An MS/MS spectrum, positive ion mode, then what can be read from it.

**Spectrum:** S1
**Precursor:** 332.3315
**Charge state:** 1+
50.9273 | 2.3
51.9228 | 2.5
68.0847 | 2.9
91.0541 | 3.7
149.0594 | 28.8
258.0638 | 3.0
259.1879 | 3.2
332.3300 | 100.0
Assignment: Composition C23H42N+; not identified further. This scan alone may not settle the call.

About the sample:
Species: Homo sapiens
Acquired on: Thermo Q Exactive Orbitrap
Genotype: empty vector control
Strain: CWR22res
Extract: butanol-methanol 1:1
Material: prostate cancer cells
Sample: chromatography: Reversed phase; Acquity CSH C18 (100 x 2.1mm, 1.7um); condition: CWR22res_EV
Study: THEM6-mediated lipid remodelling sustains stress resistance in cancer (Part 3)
